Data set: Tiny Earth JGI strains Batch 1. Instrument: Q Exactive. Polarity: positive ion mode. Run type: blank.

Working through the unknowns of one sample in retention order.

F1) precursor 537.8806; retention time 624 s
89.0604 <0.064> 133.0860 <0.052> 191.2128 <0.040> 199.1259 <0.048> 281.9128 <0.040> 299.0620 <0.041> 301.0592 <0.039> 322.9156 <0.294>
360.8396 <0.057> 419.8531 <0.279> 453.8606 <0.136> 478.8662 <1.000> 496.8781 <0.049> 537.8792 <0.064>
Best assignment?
Likely inorganic or metal-containing ion.

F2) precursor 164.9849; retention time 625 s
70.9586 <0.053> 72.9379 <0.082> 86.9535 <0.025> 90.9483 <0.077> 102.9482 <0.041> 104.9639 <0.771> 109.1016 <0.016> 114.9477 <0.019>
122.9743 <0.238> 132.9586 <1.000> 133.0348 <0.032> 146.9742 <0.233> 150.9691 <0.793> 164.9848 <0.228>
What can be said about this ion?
Likely inorganic or metal-containing ion.

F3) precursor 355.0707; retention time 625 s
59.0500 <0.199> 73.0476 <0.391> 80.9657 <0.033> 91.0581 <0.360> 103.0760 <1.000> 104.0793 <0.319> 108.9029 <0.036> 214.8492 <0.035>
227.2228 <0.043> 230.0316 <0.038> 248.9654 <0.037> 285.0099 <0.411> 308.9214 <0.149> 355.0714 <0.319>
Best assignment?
By mass alone: 103.0760 C5H11O2+, 59.0500 C3H7O+.

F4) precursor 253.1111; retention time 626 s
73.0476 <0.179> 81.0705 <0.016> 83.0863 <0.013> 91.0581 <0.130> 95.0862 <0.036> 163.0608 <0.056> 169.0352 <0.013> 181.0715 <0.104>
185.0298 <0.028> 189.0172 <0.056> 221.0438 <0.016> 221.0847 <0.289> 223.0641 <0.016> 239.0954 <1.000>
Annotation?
Tentative formulas, best first: C10H21O5S+ (score 0.39, explains 65%). Neutral losses: CH4O to 221.0847, C6H10O5 to 91.0581, C6H12O6 to 73.0476. By mass alone: 163.0608 C6H11O5+.

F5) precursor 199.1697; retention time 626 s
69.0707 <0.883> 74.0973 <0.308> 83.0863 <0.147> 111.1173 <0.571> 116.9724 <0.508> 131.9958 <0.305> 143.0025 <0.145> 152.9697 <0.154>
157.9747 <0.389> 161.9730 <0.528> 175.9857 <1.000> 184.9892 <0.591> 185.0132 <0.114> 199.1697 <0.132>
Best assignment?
Ion formula C12H23O2+; adduct and structure open. Some main peaks are unassigned, so the spectrum may be mixed.

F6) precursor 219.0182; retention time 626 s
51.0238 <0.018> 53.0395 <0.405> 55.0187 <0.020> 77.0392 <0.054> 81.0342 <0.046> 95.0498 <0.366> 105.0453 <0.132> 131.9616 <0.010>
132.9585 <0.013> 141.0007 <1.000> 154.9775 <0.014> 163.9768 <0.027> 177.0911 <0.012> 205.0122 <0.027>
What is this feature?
By mass alone: 105.0453 C6H5N2+.

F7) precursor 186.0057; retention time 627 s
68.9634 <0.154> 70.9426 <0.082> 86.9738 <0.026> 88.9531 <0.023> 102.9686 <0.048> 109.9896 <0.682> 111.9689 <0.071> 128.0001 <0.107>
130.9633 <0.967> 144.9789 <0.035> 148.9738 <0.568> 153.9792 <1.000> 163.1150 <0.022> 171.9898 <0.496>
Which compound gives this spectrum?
Likely inorganic or metal-containing ion.

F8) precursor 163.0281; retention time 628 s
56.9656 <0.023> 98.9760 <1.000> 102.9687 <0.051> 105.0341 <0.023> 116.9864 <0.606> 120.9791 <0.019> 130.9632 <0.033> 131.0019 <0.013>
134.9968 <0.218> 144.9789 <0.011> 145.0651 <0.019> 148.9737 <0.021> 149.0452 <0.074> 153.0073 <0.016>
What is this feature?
Likely inorganic or metal-containing ion.

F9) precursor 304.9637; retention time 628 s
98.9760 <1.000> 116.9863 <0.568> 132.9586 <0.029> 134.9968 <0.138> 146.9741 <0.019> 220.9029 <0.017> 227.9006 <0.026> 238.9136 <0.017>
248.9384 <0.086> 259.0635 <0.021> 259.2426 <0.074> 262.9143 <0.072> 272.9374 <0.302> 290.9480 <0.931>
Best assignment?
Likely inorganic or metal-containing ion.

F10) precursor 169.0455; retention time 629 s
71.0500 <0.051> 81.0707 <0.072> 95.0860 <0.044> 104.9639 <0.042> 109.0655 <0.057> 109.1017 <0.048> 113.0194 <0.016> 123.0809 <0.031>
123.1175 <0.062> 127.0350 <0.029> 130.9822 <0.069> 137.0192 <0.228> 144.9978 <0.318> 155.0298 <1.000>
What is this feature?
Neutral losses: CH4O to 137.0192. By mass alone: 109.0655 C7H9O+, 81.0707 C6H9+.

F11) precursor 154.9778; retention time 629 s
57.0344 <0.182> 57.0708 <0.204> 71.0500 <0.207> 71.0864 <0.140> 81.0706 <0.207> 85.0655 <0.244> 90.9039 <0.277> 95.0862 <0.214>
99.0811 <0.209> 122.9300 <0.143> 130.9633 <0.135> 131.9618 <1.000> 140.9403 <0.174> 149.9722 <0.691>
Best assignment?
Not annotated.

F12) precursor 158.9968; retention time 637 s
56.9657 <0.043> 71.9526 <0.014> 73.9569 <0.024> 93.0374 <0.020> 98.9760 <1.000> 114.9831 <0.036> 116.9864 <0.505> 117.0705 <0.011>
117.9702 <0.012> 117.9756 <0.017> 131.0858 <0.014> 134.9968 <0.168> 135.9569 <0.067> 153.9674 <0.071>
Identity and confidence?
Likely inorganic or metal-containing ion.

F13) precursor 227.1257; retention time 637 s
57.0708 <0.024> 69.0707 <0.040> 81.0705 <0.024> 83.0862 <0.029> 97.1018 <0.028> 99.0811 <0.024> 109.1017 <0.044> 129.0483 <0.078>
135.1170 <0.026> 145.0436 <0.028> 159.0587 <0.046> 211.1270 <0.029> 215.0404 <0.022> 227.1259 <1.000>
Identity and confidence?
By mass alone: 99.0811 C6H11O+, 97.1018 C7H13+, 83.0862 C6H11+, 69.0707 C5H9+.

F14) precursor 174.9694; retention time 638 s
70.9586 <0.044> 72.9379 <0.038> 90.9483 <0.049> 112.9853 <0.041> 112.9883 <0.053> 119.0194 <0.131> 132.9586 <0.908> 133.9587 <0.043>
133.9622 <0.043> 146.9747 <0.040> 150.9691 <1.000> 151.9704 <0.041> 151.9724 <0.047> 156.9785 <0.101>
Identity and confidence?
Likely inorganic or metal-containing ion.

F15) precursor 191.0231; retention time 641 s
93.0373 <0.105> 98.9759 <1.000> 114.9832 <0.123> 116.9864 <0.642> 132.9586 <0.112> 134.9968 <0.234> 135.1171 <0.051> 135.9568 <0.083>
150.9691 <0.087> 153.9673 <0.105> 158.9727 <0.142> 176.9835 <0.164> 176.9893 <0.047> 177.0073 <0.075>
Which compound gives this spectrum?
Likely inorganic or metal-containing ion.

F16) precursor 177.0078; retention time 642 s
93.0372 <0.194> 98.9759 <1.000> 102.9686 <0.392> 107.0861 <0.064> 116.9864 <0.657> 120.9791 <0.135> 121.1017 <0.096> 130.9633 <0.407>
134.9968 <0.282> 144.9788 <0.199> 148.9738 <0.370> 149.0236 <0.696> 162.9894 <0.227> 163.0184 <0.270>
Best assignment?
Reads as calcium adduct ion (CaC5H8NO2Na+).

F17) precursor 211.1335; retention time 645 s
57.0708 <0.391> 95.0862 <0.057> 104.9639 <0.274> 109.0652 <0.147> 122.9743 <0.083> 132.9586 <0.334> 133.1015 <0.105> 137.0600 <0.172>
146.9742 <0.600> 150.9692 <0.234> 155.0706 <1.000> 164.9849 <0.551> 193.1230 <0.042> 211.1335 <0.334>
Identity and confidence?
Ion formula C12H19O3+; adduct and structure open.

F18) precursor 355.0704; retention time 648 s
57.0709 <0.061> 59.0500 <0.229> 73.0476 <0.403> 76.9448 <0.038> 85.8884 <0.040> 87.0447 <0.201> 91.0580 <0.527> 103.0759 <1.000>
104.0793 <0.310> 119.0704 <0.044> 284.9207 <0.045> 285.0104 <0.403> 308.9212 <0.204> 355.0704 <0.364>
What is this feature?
By mass alone: 103.0759 C5H11O2+, 87.0447 C4H7O2+, 59.0500 C3H7O+.

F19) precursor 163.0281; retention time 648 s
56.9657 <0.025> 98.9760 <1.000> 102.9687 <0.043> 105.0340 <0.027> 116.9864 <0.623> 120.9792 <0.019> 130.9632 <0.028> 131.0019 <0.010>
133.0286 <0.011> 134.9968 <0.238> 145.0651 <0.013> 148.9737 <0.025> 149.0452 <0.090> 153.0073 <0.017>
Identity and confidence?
Likely inorganic or metal-containing ion.

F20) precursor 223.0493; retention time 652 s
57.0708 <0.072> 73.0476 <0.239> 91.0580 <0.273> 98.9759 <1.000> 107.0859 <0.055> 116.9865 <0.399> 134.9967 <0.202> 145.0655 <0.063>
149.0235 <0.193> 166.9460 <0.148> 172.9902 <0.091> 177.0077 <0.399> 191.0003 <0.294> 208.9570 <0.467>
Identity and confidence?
Reads as calcium adduct ion (CaC7H14NO3Na+).

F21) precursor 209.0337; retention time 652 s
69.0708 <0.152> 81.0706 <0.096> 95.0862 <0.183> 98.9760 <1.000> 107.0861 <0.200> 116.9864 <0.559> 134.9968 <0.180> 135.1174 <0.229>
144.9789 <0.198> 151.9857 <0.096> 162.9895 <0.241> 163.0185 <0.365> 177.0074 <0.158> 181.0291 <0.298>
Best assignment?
Reads as calcium adduct ion (CaC6H12NO3Na+).

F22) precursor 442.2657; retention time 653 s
59.0500 <0.181>(C3H7O+) 61.0291 <0.042>(C2H5O2+) 69.0707 <0.199>(C5H9+) 83.0863 <0.055>(C6H11+) 99.0811 <0.089>(C6H11O+) 103.0396 <0.805>(C4H7O3+) 117.0913 <0.053>(C6H13O2+) 123.1171 <0.214>(C9H15+)
125.1328 <0.030> 155.1433 <0.848>(C10H19O+) 173.1541 <0.158>(C10H21O2+) 185.1541 <1.000>(C11H21O2+) 203.1649 <0.124>(C11H23O3+) 215.1647 <0.194>(C12H23O3+)
What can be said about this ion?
C19H40NO10+; most likely C19H36O10 as [M+NH4]+. No structure assigned.

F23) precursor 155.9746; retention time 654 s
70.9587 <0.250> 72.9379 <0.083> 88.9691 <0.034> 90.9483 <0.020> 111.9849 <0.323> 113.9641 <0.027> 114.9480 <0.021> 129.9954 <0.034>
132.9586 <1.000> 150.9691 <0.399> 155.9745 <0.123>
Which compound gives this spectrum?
Likely inorganic or metal-containing ion.

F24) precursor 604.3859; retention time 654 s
87.0447 <0.383>(C4H7O2+) 121.0652 <0.139>(C8H9O+) 163.0756 <0.141>(C10H11O2+) 177.1278 <1.000>(C12H17O+ (*Cc1cc(C)c(O)c(C(C)(C)C)c1)) 207.1020 <0.671>(C12H15O3+) 219.1384 <0.081>(C14H19O2+ (*C(=O)CCc1cc(C)c(O)c(C(C)(C)C)c1)) 263.1646 <0.804>(C16H23O3+ (*CCOC(=O)CCc1cc(C)c(O)c(C(C)(C)C)c1)) 475.2338 <0.032>
Which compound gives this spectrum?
Likely Cc1cc(CCC(=O)OCCOCCOCCOC(=O)CCc2cc(C)c(O)c(C(C)(C)C)c2)cc(C(C)(C)C)c1O (C34H50O8, [M+NH4]+). Likely class: Benzene and substituted derivatives.
Structure candidates for C34H50O8 [M+NH4]+, most likely first: Cc1cc(CCC(=O)OCCOCCOCCOC(=O)CCc2cc(C)c(O)c(C(C)(C)C)c2)cc(C(C)(C)C)c1O (0.73); something else (0.27)

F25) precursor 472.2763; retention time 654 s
61.0293 <0.054>(C2H5O2+) 69.0707 <0.157>(C5H9+) 83.0863 <0.071>(C6H11+) 99.0810 <0.048>(C6H11O+) 103.0395 <1.000>(C4H7O3+) 123.1171 <0.176>(C9H15+) 131.1285 <0.038> 155.1434 <0.693>(C10H19O+)
173.1535 <0.052>(C10H21O2+) 185.1541 <0.719>(C11H21O2+) 203.1642 <0.133>(C11H23O3+) 215.1644 <0.196>(C12H23O3+) 226.9775 <0.035> 325.0585 <0.035>
Which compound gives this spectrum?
C20H42NO11+; most likely C20H38O11 as [M+NH4]+. No structure assigned.

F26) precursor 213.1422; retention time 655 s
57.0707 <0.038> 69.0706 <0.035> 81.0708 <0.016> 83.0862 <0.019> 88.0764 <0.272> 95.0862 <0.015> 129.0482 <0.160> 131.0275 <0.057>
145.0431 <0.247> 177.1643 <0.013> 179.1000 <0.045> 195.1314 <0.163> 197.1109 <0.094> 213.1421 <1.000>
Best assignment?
Neutral losses: H2O to 195.1314. By mass alone: 95.0862 C7H11+, 83.0862 C6H11+, 81.0708 C6H9+, 69.0706 C5H9+, 57.0707 C4H9+.

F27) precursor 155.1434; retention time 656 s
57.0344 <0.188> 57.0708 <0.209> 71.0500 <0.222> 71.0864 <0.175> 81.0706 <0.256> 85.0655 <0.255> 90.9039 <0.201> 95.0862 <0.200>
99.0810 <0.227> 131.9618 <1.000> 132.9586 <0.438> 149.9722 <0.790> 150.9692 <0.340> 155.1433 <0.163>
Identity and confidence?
C10H19O+; most likely C10H18O as [M+H]+. No structure assigned. Some main peaks are unassigned, so the spectrum may be mixed.

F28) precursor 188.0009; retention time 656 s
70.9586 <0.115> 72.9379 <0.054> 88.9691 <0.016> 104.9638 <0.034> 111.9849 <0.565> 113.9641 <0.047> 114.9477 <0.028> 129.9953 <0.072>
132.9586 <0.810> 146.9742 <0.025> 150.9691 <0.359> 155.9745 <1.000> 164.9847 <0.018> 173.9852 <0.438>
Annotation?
Likely inorganic or metal-containing ion.

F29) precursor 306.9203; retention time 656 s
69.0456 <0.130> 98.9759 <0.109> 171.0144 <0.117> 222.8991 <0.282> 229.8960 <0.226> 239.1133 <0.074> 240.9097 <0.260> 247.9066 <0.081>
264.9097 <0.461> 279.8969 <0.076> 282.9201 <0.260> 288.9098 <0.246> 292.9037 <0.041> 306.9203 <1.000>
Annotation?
Likely inorganic or metal-containing ion.
